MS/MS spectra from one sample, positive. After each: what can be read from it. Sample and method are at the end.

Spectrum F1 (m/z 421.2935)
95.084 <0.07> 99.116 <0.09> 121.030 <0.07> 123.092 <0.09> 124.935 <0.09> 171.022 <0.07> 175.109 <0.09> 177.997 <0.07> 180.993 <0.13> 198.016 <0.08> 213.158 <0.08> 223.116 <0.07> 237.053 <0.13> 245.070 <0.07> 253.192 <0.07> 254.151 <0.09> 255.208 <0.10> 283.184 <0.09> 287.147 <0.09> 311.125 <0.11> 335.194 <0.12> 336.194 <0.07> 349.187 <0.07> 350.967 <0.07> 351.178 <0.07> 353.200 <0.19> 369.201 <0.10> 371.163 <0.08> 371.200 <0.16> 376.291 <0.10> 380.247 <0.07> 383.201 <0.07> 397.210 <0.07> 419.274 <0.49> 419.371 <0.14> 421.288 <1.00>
Small ions: 123.092 C7H11N2+, 99.116 C7H15+. It comes off at 5.8 min.

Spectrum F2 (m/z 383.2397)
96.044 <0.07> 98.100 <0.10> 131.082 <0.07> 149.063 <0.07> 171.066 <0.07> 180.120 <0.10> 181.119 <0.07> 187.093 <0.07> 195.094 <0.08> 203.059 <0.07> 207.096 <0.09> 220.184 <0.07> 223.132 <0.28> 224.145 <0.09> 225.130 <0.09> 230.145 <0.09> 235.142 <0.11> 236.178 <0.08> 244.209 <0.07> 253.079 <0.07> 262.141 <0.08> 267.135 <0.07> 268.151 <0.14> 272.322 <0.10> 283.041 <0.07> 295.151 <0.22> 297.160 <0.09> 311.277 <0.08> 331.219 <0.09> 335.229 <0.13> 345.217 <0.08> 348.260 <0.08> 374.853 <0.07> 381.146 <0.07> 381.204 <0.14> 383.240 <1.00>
Small ions: 171.066 C9H7N4+. It comes off at 4.7 min.

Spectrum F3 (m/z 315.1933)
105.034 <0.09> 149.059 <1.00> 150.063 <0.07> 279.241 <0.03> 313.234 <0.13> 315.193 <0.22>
Tentative composition C18H28NaO3+. This ion alone may not settle the call. (p = 0.88). It comes off at 5.6 min.

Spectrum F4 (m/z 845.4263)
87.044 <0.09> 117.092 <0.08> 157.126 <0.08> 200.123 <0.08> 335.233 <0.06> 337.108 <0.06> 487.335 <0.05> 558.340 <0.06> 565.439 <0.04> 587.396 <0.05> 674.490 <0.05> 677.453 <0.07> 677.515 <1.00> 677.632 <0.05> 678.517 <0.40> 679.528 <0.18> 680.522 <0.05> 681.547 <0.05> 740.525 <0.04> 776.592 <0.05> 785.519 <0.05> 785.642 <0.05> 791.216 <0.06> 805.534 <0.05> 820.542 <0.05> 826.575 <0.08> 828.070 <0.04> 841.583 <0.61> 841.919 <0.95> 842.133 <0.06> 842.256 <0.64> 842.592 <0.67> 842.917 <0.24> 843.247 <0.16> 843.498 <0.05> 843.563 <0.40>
Small ions: 117.092 C6H13O2+, 87.044 C4H7O2+. It comes off at 9.8 min.

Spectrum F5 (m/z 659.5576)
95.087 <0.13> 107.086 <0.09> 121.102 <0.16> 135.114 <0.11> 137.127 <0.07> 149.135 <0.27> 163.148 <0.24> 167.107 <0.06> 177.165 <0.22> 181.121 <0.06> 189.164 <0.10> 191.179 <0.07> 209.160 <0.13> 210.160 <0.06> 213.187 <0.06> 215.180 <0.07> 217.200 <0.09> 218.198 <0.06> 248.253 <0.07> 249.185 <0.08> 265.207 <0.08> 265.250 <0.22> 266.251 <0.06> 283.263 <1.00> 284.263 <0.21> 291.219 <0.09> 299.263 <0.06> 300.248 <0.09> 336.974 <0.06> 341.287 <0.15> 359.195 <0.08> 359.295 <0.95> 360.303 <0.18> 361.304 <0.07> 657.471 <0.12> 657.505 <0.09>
Tentative composition C42H75O5+. A better scan would help confirm this. (p = 0.77). It comes off at 9.7 min.

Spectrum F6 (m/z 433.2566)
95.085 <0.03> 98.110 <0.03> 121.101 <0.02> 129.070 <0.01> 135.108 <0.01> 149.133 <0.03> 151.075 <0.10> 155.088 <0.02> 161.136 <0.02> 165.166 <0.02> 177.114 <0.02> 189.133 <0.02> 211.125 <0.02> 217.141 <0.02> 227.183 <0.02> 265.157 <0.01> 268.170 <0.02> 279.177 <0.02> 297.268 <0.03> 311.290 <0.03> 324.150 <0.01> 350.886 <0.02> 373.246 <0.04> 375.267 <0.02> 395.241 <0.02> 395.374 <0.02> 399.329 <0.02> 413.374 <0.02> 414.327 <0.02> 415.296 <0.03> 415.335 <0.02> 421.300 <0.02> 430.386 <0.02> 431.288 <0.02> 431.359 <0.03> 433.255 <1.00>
Small ions: 129.070 C10H9+, 121.101 C9H13+, 95.085 C7H11+. It comes off at 6.9 min.

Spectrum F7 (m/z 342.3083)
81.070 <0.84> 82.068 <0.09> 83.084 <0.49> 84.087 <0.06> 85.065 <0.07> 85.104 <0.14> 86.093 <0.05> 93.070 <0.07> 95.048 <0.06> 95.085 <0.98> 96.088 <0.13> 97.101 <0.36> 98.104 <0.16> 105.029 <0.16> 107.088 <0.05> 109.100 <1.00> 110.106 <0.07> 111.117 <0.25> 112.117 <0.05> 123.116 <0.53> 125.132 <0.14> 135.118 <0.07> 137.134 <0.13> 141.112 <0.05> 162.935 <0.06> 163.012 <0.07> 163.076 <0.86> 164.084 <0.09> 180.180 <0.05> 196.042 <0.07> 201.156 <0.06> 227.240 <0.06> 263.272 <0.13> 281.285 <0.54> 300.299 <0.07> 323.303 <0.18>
Composition C21H41O3+; not identified further. The selected precursor is its M+1 isotope peak. (p = 0.98). It comes off at 7.5 min.

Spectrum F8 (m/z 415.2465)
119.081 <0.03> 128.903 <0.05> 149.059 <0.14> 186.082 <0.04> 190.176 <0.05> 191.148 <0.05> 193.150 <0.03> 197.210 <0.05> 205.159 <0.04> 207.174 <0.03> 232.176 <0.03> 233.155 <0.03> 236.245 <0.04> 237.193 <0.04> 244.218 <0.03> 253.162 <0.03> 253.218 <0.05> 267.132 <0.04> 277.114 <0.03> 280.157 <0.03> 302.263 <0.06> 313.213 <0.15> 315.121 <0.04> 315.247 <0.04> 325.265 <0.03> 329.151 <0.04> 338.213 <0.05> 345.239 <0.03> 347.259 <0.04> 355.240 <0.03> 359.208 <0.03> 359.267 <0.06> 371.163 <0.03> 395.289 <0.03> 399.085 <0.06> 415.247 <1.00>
Tentative composition C23H36NaO5+. A better scan would help confirm this. It comes off at 5.8 min.

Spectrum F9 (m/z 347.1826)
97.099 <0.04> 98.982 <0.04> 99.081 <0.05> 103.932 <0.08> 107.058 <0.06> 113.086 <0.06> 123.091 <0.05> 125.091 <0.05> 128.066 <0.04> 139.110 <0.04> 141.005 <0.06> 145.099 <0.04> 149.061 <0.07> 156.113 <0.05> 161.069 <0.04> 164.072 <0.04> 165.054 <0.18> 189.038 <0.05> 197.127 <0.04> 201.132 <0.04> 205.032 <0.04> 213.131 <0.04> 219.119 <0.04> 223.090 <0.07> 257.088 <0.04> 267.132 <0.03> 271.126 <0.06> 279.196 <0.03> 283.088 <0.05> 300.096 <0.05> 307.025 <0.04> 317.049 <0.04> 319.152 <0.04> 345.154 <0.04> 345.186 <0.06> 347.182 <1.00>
Neutral losses: C2H4 to 319.152. Small ions: 156.113 C7H14N3O+, 99.081 C6H11O+. It comes off at 4.5 min.

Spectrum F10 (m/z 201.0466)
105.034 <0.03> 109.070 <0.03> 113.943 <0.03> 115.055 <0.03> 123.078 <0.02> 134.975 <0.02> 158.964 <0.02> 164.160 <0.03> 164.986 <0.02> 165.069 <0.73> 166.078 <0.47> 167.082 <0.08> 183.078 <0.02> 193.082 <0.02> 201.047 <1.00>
Neutral losses: HCl to 165.069. Tentative composition C13H10Cl+. This spectrum alone may not be enough to confirm it. (p = 0.84). It comes off at 3.9 min.
Chance of each structure for C13H11ClO [M+H-H2O]+: 0.29 4-Chlorobenzhydrol, OC(c1ccccc1)c1ccc(Cl)cc1; 0.16 (2-chlorophenyl)(phenyl)methanol, OC(c1ccccc1)c1ccccc1Cl; 0.55 not listed

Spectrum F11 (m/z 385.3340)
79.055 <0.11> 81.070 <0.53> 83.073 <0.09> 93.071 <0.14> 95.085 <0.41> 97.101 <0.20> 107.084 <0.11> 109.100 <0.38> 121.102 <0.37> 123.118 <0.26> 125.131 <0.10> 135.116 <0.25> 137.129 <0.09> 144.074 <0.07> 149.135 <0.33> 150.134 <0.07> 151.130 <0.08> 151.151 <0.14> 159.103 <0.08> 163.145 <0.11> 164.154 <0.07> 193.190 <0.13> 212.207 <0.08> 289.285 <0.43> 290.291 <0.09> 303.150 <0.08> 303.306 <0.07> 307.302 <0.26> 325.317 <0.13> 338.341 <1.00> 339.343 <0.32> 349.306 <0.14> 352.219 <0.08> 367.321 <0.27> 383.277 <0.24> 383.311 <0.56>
Small ions: 123.118 C9H15+, 121.102 C9H13+, 97.101 C7H13+, 81.070 C6H9+, 79.055 C6H7+. It comes off at 7.6 min.

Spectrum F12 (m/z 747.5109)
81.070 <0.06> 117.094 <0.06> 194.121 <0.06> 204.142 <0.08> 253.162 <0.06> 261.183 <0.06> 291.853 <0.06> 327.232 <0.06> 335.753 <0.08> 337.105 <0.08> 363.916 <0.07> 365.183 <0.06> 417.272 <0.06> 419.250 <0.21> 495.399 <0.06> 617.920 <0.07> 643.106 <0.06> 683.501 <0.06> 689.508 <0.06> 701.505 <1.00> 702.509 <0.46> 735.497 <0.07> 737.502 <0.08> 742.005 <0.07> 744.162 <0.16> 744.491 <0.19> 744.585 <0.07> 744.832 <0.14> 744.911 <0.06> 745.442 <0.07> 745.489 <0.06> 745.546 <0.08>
Neutral losses: CH2O2 to 701.505. Small ions: 81.070 C6H9+. It comes off at 10.2 min.

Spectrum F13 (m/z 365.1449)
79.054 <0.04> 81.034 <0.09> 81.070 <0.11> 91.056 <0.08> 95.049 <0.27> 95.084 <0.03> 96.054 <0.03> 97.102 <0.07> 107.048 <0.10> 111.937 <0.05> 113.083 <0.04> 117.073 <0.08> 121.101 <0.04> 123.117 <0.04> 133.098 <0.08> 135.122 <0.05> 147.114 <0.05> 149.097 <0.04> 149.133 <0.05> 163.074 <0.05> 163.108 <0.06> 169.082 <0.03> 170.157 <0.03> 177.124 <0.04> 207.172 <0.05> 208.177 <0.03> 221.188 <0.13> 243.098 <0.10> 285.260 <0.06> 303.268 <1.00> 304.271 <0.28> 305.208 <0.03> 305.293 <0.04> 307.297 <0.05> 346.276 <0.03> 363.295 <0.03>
Small ions: 163.108 C6H15N2O3+, 81.070 C6H9+. It comes off at 7.4 min.

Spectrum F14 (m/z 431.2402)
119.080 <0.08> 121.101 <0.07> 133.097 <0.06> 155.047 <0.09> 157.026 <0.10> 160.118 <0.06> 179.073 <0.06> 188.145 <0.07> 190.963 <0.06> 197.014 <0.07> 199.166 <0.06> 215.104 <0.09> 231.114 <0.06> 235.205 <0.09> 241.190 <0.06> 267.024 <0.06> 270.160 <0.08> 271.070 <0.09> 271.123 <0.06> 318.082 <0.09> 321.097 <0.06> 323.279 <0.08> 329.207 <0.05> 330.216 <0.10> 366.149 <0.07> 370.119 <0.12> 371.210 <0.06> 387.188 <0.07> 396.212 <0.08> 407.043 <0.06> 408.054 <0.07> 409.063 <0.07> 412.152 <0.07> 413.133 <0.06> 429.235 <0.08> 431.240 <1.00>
Fragments: 329.207 C19H30NaO3+, 235.205 C16H27O+, 215.104 C12H16NaO2+, 157.026 C8H6NaO2+, 155.047 C9H8NaO+, 121.101 C9H13+. Tentative composition C23H36NaO6+. It comes off at 5.4 min.

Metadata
Sample origin: Homo sapiens
Acquired on: maXis
Material: feces
Dataset: Danone fermentation study
Keywords: fecal, fermentation, fermented foods
Repository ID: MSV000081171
